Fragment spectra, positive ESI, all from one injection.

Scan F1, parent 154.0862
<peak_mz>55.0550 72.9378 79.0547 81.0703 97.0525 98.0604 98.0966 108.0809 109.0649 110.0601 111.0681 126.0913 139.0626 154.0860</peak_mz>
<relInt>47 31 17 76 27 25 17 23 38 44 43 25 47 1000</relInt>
<ion>"C4H7+" "" "C6H7+" "C6H9+" "" "C5H8NO+" "C6H12N+" "C7H10N+" "C7H9O+" "C6H8NO+" "" "C7H12NO+" "C7H9NO2+•" "C8H12NO2+ precursor"</ion>
Call: Likely formula C8H11NO2 ([M+H]+, ion C8H12NO2+). (p = 0.84). Collision energy 27.5.

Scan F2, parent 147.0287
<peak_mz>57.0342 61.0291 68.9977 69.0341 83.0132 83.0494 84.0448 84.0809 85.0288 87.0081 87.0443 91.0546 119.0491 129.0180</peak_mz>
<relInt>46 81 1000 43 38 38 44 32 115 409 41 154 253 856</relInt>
<ion>"C3H5O+" "C2H5O2+" "C3HO2+" "C4H5O+" "" "" "" "" "C4H5O2+" "C3H3O3+" "" "" "" "C5H5O4+"</ion>
Call: Likely Acetonedicarboxylic acid, O=C(O)CC(=O)CC(=O)O (C5H6O5, [M+H]+). (p = 0.76). Collision energy 27.5.
Ranked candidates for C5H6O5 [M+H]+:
Acetonedicarboxylic acid, O=C(O)CC(=O)CC(=O)O 76%
other 24%

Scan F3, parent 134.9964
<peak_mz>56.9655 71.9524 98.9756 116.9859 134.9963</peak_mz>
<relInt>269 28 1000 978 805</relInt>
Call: Likely inorganic or metal-containing ion. (p = 0.80). Collision energy 27.5.

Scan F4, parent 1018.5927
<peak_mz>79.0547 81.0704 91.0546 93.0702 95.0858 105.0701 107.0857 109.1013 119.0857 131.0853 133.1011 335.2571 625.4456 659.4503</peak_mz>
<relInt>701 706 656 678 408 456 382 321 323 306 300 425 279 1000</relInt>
<ion>"C6H7+" "C6H9+" "C7H7+" "C7H9+" "C7H11+" "C8H9+" "C8H11+" "C8H13+" "C9H11+" "C10H11+" "C10H13+" "C21H35O3+" "C39H61O6+" "C39H63O8+"</ion>
Call: Best ion formula, uncertain: C51H88NO19+. (p = 0.63). Collision energy 27.5.

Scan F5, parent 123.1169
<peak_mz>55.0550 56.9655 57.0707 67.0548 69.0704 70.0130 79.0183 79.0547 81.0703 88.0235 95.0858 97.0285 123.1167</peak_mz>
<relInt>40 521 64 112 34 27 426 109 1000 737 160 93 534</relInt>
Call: Best ion formula, uncertain: C9H15+. Collision energy 27.5.

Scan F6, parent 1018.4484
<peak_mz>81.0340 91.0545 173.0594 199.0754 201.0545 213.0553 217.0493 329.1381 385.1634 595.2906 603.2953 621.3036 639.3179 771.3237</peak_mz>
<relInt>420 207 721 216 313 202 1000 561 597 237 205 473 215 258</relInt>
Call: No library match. Formula: undetermined. Small ions: 91.0545 C7H7+, 81.0340 C5H5O+. Often a marker: 91.0545 (benzyl or tropylium); isomers are possible. Collision energy 27.5.

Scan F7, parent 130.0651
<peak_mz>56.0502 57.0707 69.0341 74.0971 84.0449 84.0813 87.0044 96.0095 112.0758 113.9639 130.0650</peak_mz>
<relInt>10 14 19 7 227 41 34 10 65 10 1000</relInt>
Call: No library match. Formula: undetermined. Small ions: 69.0341 C4H5O+. Collision energy 27.5.

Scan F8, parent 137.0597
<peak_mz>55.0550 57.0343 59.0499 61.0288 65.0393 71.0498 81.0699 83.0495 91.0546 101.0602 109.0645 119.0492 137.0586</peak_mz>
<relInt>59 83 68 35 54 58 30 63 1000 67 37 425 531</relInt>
<ion>"C4H7+" "C3H5O+" "" "" "C5H5+" "C4H7O+" "" "C5H7O+" "C7H7+" "" "" "C8H7O+" "C8H9O2+ precursor"</ion>
Call: Tentatively Phenylacetic acid, O=C(O)Cc1ccccc1 (C8H8O2, [M+H]+). (p = 0.67). Collision energy 27.5.
Ranked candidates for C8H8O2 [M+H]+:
Phenylacetic acid, O=C(O)Cc1ccccc1 67%
2'-Hydroxyacetophenone, CC(=O)c1ccccc1O 5%
3,4-Dihydroxystyrene, C=Cc1ccc(O)c(O)c1 4%
other 24%

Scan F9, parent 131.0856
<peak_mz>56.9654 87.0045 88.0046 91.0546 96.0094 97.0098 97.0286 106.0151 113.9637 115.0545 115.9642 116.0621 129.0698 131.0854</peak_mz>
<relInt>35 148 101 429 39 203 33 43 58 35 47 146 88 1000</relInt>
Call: The ion is C10H11+. Collision energy 27.5.

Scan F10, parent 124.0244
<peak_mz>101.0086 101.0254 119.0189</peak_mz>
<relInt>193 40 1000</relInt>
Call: Probably not a sample metabolite as such: magnesium adduct ion, MgC4H6NO2+. (p = 0.91). Collision energy 27.5.

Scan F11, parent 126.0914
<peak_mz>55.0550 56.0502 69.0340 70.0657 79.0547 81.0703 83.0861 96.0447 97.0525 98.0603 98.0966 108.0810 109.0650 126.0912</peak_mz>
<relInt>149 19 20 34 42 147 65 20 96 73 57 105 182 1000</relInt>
<ion>"C4H7+" "C3H6N+" "C4H5O+" "C4H8N+" "C6H7+" "C6H9+" "C6H11+" "C5H6NO+" "" "C5H8NO+" "C6H12N+" "C7H10N+" "C7H9O+" "C7H12NO+ precursor"</ion>
Call: Likely formula C7H11NO ([M+H]+, ion C7H12NO+). (p = 0.86). Collision energy 27.5.
Ranked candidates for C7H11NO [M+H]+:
4-ethyl-3-methyl-1,2-dihydropyrrol-5-one, CCC1=C(C)CNC1=O 17%
4-propyl-1,2-dihydropyrrol-5-one, CCCC1=CCNC1=O 8%
other 75%

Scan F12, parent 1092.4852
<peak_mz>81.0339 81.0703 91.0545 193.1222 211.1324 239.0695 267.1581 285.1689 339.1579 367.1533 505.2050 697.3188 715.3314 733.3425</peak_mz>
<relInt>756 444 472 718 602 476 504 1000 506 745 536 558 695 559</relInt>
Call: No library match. Formula: undetermined. Small ions: 91.0545 C7H7+, 81.0703 C6H9+, 81.0339 C5H5O+. Often a marker: 91.0545 (benzyl or tropylium); isomers are possible. Collision energy 27.5.

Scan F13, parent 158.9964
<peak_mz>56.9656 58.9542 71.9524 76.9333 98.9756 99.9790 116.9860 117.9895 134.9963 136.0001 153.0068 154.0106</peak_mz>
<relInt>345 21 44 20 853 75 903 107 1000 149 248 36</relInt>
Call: Likely inorganic or metal-containing ion. (p = 0.80). Collision energy 27.5.

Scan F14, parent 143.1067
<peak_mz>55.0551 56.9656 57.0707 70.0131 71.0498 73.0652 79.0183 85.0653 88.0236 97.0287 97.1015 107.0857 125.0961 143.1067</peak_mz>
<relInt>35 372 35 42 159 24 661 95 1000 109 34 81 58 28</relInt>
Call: Likely formula C8H14O2 ([M+H]+, ion C8H15O2+). Much of the strong signal is not assigned to this ion. Collision energy 27.5.

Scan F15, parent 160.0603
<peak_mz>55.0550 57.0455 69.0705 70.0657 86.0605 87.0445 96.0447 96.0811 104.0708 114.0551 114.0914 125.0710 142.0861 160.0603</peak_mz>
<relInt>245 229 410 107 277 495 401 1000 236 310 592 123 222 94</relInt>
<ion>"C4H7+" "" "C5H9+" "C4H8N+" "C4H8NO+" "C4H7O2+" "C5H6NO+" "" "C4H10NO2+" "C5H8NO2+" "" "" "" "C6H10NO4+ precursor"</ion>
Call: Likely formula C6H9NO4 ([M+H]+, ion C6H10NO4+). (p = 0.85). Collision energy 27.5.
Ranked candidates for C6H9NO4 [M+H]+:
2-aminohex-3-enedioic acid, NC(C=CCC(=O)O)C(=O)O 16%
4-methylene-glutamic acid, C=C(CC(N)C(=O)O)C(=O)O 6%
other 78%

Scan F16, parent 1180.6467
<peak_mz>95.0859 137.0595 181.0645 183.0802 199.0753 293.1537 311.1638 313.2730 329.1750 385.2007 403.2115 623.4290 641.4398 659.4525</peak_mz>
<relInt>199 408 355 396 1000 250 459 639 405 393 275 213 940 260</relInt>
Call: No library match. Formula: undetermined. Small ions: 95.0859 C7H11+. Collision energy 27.5.

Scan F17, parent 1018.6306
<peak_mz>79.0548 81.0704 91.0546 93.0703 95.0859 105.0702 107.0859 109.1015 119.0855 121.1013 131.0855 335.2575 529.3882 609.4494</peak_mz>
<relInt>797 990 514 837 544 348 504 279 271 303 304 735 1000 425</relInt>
<ion>"C6H7+" "C6H9+" "C7H7+" "C7H9+" "C7H11+" "C8H9+" "C8H11+" "C8H13+" "C9H11+" "C9H13+" "C10H11+" "C21H35O3+" "" ""</ion>
Call: Best ion formula, uncertain: C52H92NO18+. (p = 0.67). Collision energy 27.5.

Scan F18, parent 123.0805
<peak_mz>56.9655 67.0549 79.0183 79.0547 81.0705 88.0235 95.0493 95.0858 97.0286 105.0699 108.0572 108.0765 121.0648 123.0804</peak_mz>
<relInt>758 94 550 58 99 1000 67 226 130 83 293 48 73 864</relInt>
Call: Likely formula C8H10O ([M+H]+, ion C8H11O+). Collision energy 27.5.

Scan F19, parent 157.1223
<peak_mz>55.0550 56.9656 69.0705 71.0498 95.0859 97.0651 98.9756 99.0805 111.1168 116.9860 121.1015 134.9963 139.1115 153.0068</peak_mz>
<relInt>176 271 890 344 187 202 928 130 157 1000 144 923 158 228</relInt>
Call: Likely formula C9H16O2 ([M+H]+, ion C9H17O2+). Much of the strong signal is not assigned to this ion. Collision energy 27.5.

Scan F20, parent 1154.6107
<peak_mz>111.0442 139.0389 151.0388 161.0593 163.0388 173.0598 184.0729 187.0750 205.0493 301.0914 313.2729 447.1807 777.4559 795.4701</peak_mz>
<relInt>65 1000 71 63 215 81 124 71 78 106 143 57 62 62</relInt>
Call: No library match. Formula: undetermined. Small ions: 111.0442 C6H7O2+. Collision energy 27.5.

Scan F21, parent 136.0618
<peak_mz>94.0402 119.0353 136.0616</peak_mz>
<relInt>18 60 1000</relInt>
<ion>"C4H4N3+" "C5H3N4+" "C5H6N5+ precursor"</ion>
Call: The ion is C5H6N5+. (p = 1.00). Collision energy 27.5.

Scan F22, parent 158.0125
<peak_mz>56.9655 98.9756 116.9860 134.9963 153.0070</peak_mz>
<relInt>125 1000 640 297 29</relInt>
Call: Probably not a sample metabolite as such: calcium adduct ion, CaC4H8NO3+. (p = 0.91). Collision energy 27.5.

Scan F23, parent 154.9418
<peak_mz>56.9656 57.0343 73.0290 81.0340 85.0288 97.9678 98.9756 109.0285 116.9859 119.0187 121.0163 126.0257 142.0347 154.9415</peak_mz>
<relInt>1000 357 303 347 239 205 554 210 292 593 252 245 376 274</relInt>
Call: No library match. Formula: undetermined. Losses from the precursor: H3PO4 to 56.9656. Collision energy 27.5.

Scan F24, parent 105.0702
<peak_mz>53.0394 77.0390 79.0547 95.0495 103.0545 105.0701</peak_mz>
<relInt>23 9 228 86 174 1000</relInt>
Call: The ion is C8H9+. Collision energy 27.5.

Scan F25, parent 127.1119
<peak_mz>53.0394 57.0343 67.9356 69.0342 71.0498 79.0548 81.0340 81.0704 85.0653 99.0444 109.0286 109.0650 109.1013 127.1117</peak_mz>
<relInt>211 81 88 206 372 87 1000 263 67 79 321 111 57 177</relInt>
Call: Likely formula C8H14O ([M+H]+, ion C8H15O+). Collision energy 27.5.

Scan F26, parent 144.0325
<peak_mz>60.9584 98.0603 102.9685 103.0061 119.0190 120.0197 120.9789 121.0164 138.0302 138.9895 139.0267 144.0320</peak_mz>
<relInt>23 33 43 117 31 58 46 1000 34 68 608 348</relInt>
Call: Probably not a sample metabolite as such: calcium adduct ion, CaC4H10NO2+. (p = 0.57). Collision energy 27.5.

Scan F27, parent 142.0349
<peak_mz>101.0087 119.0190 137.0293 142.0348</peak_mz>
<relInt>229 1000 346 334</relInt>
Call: Probably not a sample metabolite as such: magnesium adduct ion, MgC4H8NO3+. (p = 0.95). Collision energy 27.5.

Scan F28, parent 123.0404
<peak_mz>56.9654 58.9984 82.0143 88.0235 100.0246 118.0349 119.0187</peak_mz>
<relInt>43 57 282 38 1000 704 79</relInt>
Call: Probably not a sample metabolite as such: magnesium adduct ion, MgC4H7N2O+. (p = 0.82). Collision energy 27.5.

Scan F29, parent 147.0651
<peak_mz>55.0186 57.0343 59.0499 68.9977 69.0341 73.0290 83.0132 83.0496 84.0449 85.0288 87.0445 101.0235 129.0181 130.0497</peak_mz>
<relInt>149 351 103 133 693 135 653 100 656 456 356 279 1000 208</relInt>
<ion>"C3H3O+" "C3H5O+" "C3H7O+" "C3HO2+" "C4H5O+" "C3H5O2+" "C4H3O2+" "C5H7O+" "" "C4H5O2+" "C4H7O2+" "C4H5O3+" "" ""</ion>
Call: Likely formula C6H10O4 ([M+H]+, ion C6H11O4+). (p = 0.85). Collision energy 27.5.
Ranked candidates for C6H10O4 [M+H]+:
Isosorbide, OC1COC2C(O)COC12 26%
5-(hydroxymethyl)-4-methoxyoxolan-2-one, COC1CC(=O)OC1CO 10%
2,6-dioxabicyclo[3.2.1]octane-4,8-diol, OC1COC2COC1C2O 7%
COC1=COC(CO)C1O (in silico) 4%
other 53%

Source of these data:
Study organism: Cercis glabra
Acquired on: Q Exactive
Data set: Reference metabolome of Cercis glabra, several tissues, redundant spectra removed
